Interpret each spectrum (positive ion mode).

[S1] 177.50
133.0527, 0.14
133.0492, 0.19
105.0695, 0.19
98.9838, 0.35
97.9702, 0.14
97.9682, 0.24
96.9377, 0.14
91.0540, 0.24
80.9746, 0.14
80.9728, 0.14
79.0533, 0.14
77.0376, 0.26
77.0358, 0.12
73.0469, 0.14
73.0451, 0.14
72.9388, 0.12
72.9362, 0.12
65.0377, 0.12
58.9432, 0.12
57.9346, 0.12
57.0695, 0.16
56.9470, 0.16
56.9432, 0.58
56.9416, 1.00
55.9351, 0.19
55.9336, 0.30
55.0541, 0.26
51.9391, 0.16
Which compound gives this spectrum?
No confident formula. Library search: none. Retention 14.7 min.

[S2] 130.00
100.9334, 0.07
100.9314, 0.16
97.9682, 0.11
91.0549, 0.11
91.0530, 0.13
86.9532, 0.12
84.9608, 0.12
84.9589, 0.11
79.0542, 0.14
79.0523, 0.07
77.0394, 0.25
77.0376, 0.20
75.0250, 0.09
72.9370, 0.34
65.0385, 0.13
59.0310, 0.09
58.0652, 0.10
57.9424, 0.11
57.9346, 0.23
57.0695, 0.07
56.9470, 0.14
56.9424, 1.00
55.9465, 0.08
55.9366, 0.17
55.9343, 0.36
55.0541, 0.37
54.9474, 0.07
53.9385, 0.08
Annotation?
No confident formula. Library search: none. Retention 14.7 min.

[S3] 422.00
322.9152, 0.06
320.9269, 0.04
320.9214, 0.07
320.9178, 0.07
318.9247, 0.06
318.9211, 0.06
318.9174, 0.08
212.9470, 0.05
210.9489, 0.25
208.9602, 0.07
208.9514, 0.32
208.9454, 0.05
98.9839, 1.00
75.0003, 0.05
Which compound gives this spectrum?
Likely inorganic or metal-containing ion. Estimated probability 0.80. Retention 14.7 min.

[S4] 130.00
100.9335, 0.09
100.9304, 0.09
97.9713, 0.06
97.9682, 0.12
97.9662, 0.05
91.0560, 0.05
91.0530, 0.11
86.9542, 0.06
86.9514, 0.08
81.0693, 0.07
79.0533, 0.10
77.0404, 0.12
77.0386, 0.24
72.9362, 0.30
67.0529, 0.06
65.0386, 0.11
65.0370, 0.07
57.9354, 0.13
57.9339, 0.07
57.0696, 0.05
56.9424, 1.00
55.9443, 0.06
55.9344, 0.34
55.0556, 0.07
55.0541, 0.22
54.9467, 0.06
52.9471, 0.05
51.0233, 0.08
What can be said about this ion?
No confident formula. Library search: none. Retention 14.7 min.

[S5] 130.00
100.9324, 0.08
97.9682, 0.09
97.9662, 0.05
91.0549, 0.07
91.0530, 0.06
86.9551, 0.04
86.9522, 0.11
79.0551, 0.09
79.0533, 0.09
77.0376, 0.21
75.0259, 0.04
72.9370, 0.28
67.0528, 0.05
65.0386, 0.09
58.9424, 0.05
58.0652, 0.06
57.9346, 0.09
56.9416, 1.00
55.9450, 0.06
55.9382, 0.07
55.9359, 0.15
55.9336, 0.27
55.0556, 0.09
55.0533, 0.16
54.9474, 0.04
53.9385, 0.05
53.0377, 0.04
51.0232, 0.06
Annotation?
No confident formula. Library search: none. Retention 14.7 min.

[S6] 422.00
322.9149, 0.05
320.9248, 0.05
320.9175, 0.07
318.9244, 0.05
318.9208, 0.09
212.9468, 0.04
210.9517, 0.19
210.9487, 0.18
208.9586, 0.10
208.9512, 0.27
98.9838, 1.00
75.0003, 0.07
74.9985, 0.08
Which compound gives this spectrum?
Likely inorganic or metal-containing ion. Estimated probability 0.80. Retention 14.7 min.

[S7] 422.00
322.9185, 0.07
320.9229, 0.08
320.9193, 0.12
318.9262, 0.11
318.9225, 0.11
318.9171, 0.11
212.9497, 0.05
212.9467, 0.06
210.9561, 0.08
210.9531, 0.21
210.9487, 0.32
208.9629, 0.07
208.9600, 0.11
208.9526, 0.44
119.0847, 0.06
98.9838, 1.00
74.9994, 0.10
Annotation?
Likely inorganic or metal-containing ion. Estimated probability 0.80. Retention 14.7 min.

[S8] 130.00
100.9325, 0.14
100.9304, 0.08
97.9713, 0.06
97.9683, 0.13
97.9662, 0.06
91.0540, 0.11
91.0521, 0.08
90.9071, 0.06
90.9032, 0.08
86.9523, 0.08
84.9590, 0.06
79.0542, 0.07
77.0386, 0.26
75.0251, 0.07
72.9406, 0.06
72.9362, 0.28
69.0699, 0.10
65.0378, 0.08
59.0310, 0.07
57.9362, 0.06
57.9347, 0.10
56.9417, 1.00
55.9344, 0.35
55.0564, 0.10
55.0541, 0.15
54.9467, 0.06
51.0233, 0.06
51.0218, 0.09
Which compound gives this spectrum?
No confident formula. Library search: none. Retention 14.7 min.

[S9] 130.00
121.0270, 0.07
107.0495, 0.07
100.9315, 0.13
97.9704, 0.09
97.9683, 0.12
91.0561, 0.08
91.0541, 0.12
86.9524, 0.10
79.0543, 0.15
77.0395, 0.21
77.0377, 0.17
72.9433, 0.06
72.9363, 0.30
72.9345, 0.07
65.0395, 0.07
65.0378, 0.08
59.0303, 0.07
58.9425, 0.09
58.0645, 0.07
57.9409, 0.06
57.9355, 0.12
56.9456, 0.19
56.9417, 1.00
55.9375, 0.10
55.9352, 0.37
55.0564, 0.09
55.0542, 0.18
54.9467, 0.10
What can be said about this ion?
No confident formula. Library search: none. Retention 14.7 min.

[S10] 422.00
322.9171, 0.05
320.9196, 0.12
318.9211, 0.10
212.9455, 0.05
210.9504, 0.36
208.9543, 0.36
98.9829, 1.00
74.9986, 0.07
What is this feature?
Likely inorganic or metal-containing ion. Estimated probability 0.80. Retention 14.7 min.

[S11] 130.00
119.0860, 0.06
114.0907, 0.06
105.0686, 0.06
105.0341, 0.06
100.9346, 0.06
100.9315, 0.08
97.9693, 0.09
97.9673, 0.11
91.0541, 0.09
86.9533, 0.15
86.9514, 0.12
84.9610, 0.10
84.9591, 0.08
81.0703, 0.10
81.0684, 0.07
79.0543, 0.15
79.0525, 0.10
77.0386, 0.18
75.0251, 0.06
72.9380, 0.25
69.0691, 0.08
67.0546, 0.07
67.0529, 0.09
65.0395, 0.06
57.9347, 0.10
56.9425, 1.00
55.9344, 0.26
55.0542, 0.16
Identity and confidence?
No confident formula. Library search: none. Retention 14.7 min.

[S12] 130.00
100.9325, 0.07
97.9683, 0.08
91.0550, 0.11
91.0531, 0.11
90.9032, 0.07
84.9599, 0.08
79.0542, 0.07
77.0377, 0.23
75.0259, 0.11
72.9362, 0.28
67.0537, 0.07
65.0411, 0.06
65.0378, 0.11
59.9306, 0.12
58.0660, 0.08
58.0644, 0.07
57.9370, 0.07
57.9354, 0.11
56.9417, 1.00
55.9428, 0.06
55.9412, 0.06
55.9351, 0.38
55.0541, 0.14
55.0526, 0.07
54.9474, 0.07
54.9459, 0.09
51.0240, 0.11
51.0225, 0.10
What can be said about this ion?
No confident formula. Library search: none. Retention 14.7 min.

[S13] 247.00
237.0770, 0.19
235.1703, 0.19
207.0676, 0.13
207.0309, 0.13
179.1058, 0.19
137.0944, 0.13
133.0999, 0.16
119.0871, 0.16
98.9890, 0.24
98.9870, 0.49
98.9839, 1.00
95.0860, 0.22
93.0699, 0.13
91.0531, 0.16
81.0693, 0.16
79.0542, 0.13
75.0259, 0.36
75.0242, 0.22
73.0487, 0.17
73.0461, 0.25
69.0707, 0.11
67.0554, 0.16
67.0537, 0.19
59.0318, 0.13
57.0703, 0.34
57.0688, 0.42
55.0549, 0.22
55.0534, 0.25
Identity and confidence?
Fragments with one fitting formula: 79.0542 C6H7+. No confident formula. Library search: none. Retention 14.7 min.

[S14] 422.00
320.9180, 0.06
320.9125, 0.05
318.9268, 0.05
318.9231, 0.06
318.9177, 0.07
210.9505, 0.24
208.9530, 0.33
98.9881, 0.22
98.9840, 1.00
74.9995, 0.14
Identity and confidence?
Likely inorganic or metal-containing ion. Estimated probability 0.80. Retention 14.7 min.

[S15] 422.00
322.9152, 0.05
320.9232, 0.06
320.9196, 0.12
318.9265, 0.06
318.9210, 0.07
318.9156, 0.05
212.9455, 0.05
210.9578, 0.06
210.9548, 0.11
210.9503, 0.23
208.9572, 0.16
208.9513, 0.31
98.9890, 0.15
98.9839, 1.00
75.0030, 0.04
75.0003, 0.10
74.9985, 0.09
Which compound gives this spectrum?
Likely inorganic or metal-containing ion. Estimated probability 0.80. Retention 14.7 min.

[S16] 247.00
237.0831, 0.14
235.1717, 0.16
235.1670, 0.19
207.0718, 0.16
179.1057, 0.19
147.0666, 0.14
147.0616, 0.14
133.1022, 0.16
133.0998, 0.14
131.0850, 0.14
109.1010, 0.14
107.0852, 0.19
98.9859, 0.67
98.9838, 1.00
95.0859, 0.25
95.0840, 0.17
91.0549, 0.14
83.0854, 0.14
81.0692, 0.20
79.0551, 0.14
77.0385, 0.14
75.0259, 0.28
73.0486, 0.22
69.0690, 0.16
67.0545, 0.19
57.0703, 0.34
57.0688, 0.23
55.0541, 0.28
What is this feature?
Fragments with one fitting formula: 77.0385 C6H5+, 67.0545 C5H7+, 55.0541 C4H7+. No confident formula. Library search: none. Retention 14.7 min.

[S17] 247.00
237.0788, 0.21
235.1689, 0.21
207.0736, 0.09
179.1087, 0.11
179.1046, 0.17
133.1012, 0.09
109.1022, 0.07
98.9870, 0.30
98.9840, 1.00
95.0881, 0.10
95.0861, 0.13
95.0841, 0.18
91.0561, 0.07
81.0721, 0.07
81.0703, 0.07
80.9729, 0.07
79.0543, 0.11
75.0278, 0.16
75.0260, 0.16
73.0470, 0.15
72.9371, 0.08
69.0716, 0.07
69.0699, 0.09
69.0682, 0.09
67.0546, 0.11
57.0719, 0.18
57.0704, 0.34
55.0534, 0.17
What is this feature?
Fragments with one fitting formula: 79.0543 C6H7+, 67.0546 C5H7+. No confident formula. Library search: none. Retention 14.7 min.

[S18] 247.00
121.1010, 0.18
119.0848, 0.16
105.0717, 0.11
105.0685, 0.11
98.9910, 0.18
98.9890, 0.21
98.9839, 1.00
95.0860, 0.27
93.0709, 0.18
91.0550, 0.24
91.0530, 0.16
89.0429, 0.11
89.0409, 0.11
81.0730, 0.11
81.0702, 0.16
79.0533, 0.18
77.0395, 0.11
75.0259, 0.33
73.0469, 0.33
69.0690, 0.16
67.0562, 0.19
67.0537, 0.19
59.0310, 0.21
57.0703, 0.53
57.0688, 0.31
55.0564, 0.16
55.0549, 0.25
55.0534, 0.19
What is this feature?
No confident formula. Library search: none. Retention 14.7 min.

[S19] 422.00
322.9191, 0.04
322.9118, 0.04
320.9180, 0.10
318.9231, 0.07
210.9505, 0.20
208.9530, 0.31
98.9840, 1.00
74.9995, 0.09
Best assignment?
Likely inorganic or metal-containing ion. Estimated probability 0.80. Retention 14.7 min.

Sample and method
This injection: run type: blank; method: in-house method, reversed-phase LC-HRMS
Repository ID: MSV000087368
